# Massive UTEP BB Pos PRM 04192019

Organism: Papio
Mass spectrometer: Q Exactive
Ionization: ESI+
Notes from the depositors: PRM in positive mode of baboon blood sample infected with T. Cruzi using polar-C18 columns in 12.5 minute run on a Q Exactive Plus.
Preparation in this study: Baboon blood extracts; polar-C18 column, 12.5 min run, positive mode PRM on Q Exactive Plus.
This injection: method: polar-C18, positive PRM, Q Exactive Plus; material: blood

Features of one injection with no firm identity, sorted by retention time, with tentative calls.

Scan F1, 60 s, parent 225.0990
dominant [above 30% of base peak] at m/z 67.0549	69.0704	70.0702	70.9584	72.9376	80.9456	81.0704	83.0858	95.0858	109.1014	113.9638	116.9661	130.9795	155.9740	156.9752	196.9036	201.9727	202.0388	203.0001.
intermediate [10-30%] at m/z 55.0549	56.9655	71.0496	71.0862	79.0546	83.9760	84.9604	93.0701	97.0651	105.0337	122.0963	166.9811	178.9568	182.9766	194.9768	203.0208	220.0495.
Small ions: 109.1014 C8H13+, 95.0858 C7H11+, 93.0701 C7H9+, 83.0858 C6H11+, 81.0704 C6H9+, 79.0546 C6H7+, 71.0862 C5H11+, 69.0704 C5H9+, 67.0549 C5H7+, 55.0549 C4H7+. Formula: undetermined. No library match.

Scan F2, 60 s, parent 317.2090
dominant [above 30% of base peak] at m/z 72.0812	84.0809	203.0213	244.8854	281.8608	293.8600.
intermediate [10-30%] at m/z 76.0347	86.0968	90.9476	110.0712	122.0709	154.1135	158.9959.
Best ion formula, uncertain: C15H29N2O5+. A better scan would help confirm this.

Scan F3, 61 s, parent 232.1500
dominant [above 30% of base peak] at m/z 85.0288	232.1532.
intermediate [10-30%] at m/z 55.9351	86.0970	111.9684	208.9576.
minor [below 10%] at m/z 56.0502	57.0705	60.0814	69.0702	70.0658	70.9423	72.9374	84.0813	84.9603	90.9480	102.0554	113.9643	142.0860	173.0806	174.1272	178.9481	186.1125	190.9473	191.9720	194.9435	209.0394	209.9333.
Small ions: 86.0970 C5H12N+, 84.0813 C5H10N+, 70.0658 C4H8N+, 69.0702 C5H9+, 60.0814 C3H10N+, 56.0502 C3H6N+. Formula: undetermined. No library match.

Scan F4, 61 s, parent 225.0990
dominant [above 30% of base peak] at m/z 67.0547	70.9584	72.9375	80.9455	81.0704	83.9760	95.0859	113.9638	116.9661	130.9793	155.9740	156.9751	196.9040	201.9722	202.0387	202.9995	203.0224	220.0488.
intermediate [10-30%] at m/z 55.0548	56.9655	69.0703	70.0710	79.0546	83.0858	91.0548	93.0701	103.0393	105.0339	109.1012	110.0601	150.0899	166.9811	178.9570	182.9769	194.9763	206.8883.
Small ions: 103.0393 C4H7O3+, 95.0859 C7H11+, 93.0701 C7H9+, 91.0548 C7H7+, 83.0858 C6H11+, 81.0704 C6H9+, 79.0546 C6H7+, 69.0703 C5H9+, 67.0547 C5H7+, 55.0548 C4H7+. Formula: undetermined. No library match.

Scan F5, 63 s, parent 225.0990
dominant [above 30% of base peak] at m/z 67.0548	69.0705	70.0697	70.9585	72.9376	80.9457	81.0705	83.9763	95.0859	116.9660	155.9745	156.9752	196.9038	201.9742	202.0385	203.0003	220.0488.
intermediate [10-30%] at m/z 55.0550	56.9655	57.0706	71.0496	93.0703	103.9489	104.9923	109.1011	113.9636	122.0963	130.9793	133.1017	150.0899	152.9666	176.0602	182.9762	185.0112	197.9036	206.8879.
Small ions: 133.1017 C10H13+, 95.0859 C7H11+, 93.0703 C7H9+, 81.0705 C6H9+, 69.0705 C5H9+, 67.0548 C5H7+, 57.0706 C4H9+, 55.0550 C4H7+. Formula: undetermined. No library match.

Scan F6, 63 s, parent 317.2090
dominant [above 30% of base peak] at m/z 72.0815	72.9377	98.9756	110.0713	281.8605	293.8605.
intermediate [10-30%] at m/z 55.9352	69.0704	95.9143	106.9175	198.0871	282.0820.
Small ions: 72.0815 C4H10N+, 69.0704 C5H9+. Formula: undetermined. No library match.

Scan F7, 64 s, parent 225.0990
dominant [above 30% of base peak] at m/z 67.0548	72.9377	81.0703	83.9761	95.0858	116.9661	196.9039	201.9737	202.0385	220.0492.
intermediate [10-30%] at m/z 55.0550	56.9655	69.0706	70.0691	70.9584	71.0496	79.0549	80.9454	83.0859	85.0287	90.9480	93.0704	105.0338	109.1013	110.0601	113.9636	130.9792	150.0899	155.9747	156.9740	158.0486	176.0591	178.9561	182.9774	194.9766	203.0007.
Small ions: 109.1013 C8H13+, 95.0858 C7H11+, 93.0704 C7H9+, 83.0859 C6H11+, 81.0703 C6H9+, 79.0549 C6H7+, 69.0706 C5H9+, 67.0548 C5H7+, 55.0550 C4H7+. Formula: undetermined. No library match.

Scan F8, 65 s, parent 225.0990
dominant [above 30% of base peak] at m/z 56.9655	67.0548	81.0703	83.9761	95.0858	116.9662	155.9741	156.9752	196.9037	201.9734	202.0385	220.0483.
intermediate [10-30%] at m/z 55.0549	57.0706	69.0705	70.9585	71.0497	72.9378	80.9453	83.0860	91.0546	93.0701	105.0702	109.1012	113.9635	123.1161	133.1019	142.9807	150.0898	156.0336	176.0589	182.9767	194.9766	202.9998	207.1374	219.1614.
Small ions: 133.1019 C10H13+, 109.1012 C8H13+, 105.0702 C8H9+, 95.0858 C7H11+, 93.0701 C7H9+, 91.0546 C7H7+, 83.0860 C6H11+, 81.0703 C6H9+, 69.0705 C5H9+, 67.0548 C5H7+, 57.0706 C4H9+, 55.0549 C4H7+. Formula: undetermined. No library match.
